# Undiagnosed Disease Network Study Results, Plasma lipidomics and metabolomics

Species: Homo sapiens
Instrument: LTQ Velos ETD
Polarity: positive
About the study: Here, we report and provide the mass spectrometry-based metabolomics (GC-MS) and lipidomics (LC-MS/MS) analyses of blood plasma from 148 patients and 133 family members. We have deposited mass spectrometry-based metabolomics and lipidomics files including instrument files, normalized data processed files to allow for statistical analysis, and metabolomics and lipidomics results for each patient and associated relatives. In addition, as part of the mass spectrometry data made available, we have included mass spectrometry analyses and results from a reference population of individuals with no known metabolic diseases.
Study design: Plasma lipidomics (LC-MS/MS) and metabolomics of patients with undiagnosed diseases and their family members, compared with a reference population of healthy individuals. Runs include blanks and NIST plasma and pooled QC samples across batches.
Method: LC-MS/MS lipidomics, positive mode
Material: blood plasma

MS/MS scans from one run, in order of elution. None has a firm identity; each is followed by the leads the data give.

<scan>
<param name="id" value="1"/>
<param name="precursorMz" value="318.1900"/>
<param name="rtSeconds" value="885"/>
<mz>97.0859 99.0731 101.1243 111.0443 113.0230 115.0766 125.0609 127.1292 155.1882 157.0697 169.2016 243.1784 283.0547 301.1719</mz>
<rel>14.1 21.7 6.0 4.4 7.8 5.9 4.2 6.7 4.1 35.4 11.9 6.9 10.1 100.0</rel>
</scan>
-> Composition C15H28NO6+; not identified further. A better scan would help confirm this. Much of the strong signal is not assigned to this ion.

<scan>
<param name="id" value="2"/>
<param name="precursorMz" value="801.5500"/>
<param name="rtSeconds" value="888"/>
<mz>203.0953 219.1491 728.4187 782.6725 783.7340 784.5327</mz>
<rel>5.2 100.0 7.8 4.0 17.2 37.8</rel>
<ion>"" "C13H19N2O+" "" "" "" ""</ion>
</scan>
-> [M+NH4]+ of C48H69N3O6; a weak lead is Irganox 3114, CC(C)(C)c1cc(Cn2c(=O)n(Cc3cc(C(C)(C)C)c(O)c(C(C)(C)C)c3)c(=O)n(Cc3cc(C(C)(C)C)c(O)c(C(C)(C)C)c3)c2=O)cc(C(C)(C)C)c1O or something close to it. A better scan would help confirm this. (p = 0.66).
Possible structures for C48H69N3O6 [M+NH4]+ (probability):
  Irganox 3114, CC(C)(C)c1cc(Cn2c(=O)n(Cc3cc(C(C)(C)C)c(O)c(C(C)(C)C)c3)c(=O)n(Cc3cc(C(C)(C)C)c(O)c(C(C)(C)C)c3)c2=O)cc(C(C)(C)C)c1O, p=0.31
  not listed, p=0.69

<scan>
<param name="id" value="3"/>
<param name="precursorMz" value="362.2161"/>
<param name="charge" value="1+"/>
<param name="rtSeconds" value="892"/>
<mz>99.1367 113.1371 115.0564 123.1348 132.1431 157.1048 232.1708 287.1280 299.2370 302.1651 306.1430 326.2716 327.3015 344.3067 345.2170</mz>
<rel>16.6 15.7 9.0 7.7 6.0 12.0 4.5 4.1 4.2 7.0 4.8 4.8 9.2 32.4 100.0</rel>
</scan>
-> Composition C17H32NO7+; not identified further. A better scan would help confirm this.

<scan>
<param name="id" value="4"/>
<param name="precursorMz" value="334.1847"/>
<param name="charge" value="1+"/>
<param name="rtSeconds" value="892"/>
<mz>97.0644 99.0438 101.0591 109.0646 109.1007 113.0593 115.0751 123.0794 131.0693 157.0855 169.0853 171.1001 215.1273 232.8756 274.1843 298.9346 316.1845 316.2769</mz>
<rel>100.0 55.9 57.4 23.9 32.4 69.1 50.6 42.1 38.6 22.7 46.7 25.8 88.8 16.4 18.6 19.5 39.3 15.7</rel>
<ion>"C6H9O+" "C5H7O2+" "C5H9O2+" "C7H9O+" "C8H13+" "C6H9O2+" "C6H11O2+" "C8H11O+" "C6H11O3+" "C8H13O3+ (C7H15NO4 lost)" "C9H13O3+ (C6H15NO4 lost)" "" "C11H19O4+ (C4H9NO3 lost)" "" "" "" "" ""</ion>
</scan>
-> Tentative composition C15H28NO7+. The call may need more than this one scan. (p = 0.81)

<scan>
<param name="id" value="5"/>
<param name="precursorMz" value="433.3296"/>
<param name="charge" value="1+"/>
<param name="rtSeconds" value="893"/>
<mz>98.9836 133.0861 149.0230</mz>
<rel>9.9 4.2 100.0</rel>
<ion>"" "" "C8H5O3+"</ion>
</scan>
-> Tentative composition C27H45O4+. (p = 0.87)

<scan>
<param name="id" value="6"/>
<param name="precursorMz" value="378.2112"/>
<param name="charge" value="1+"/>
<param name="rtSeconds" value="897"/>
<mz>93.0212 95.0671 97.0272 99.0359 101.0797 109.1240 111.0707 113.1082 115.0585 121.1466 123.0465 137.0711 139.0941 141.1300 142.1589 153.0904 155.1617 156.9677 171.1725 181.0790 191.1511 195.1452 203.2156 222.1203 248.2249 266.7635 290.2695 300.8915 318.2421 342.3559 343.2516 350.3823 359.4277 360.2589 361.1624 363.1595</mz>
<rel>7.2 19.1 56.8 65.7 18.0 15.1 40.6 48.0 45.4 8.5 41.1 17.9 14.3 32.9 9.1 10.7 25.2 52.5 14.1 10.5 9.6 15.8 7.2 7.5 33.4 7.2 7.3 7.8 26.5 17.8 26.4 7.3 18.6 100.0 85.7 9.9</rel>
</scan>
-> By mass alone: 142.1589 C9H20N+, 137.0711 C7H9N2O+.

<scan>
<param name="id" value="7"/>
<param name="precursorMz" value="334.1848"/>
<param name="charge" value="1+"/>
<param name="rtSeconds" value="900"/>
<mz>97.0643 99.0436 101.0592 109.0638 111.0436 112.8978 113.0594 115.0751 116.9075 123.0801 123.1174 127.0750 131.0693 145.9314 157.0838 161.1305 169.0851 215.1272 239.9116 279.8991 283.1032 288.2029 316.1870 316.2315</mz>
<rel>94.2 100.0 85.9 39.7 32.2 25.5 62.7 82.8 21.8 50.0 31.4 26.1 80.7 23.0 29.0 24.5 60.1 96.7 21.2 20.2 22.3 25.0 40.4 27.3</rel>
<ion>"C6H9O+" "C5H7O2+" "C5H9O2+" "C7H9O+" "C6H7O2+" "" "C6H9O2+" "C6H11O2+" "" "C8H11O+" "C9H15+" "C7H11O2+" "C6H11O3+" "" "" "" "C9H13O3+ (C6H15NO4 lost)" "C11H19O4+ (C4H9NO3 lost)" "" "" "" "" "" ""</ion>
</scan>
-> Tentative composition C15H28NO7+. The call may need more than this one scan. (p = 0.81)

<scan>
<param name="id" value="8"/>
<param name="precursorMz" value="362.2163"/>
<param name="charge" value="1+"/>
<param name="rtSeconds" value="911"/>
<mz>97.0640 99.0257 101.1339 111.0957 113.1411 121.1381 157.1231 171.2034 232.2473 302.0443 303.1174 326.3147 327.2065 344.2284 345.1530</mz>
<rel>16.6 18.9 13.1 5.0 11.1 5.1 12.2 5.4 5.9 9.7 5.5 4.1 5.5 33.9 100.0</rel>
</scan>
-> Composition C17H32NO7+; not identified further. A better scan would help confirm this.

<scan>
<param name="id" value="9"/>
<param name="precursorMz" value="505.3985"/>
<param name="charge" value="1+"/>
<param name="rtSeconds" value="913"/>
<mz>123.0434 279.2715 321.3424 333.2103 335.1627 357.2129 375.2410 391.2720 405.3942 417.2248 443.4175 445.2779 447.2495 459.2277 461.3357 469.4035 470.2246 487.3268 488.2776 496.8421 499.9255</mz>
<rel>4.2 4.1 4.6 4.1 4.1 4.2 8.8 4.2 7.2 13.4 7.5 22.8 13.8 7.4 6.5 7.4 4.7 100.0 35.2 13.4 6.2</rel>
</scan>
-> Tentative composition C30H53N2O4+. A better scan would help confirm this.

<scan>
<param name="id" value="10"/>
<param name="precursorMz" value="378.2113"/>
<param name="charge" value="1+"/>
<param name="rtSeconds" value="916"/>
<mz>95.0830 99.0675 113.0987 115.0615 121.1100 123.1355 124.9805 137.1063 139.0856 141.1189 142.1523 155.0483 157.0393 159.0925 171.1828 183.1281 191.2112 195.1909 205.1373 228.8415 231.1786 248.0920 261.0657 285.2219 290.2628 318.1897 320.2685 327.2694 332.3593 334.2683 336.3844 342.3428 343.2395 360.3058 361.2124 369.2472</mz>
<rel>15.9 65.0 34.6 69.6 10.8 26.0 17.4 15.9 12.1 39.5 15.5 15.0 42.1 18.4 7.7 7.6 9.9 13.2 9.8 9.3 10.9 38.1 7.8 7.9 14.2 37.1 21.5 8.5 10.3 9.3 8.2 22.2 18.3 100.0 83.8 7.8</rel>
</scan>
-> Neutral losses: C2H4O2 to 318.1897. By mass alone: 137.1063 C8H13N2+.

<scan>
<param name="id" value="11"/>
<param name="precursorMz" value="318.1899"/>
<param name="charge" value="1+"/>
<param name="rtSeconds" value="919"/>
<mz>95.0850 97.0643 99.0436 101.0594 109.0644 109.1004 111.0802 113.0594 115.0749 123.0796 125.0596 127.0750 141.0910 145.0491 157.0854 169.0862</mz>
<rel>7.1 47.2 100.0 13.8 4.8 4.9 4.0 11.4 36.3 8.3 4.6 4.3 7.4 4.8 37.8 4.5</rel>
<ion>"C7H11+" "C6H9O+" "C5H7O2+" "C5H9O2+" "C7H9O+" "C8H13+" "C7H11O+" "C6H9O2+" "C6H11O2+" "C8H11O+ (C7H17NO5 lost)" "C7H9O2+ (C8H19NO4 lost)" "C7H11O2+ (C8H17NO4 lost)" "C8H13O2+ (C7H15NO4 lost)" "C6H9O4+ (C9H19NO2 lost)" "C8H13O3+ (C7H15NO3 lost)" "C9H13O3+ (C6H15NO3 lost)"</ion>
</scan>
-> Likely formula C15H24O6 ([M+NH4]+, ion C15H28NO6+). (p = 0.88).
Possible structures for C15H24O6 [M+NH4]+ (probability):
  CC=COC1C(C2COC(C)(C)O2)OC2OC(C)(C)OC21, p=0.11
  not listed, p=0.89

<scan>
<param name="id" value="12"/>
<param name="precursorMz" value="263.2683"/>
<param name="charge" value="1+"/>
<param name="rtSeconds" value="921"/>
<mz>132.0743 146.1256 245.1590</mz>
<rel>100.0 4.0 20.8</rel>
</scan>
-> Tentative composition C14H35N2O2+. A better scan would help confirm this. Much of the strong signal is not assigned to this ion.

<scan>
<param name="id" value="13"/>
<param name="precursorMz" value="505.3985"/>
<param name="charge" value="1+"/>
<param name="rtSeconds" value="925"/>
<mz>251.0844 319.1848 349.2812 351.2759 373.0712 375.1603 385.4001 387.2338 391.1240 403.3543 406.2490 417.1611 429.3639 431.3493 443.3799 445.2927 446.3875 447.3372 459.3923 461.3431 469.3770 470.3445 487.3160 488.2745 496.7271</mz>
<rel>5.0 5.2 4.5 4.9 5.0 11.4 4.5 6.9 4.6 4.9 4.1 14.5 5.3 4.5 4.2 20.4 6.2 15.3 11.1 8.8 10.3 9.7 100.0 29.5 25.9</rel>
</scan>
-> Tentative composition C30H53N2O4+. A better scan would help confirm this.

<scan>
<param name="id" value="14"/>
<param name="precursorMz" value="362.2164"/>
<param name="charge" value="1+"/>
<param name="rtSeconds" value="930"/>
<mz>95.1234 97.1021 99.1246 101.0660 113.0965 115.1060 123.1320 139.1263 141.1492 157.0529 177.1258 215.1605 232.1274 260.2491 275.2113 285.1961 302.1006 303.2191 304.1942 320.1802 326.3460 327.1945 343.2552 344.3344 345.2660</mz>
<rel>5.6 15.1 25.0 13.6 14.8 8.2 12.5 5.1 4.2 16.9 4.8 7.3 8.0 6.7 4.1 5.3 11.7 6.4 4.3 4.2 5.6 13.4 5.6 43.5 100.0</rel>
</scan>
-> Composition C17H32NO7+; not identified further. A better scan would help confirm this.

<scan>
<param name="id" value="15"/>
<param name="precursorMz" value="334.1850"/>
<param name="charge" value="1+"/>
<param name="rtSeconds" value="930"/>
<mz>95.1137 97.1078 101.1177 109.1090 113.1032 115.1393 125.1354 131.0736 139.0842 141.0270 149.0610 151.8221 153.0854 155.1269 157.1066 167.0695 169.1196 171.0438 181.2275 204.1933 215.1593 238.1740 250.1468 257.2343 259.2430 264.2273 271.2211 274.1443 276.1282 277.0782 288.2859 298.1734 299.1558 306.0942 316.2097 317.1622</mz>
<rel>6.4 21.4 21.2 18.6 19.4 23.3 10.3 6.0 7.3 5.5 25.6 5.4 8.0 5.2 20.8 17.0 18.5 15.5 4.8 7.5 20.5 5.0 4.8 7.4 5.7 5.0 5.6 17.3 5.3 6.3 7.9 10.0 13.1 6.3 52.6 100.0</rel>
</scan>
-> Tentative composition C15H28NO7+. A better scan would help confirm this.

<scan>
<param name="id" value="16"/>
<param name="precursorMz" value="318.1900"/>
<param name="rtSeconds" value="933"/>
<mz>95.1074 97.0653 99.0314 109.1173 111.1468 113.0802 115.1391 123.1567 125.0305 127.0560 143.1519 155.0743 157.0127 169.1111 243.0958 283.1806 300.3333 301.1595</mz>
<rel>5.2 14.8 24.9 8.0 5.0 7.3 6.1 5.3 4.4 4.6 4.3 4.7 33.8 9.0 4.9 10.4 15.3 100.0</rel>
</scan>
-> Composition C15H28NO6+; not identified further. A better scan would help confirm this.
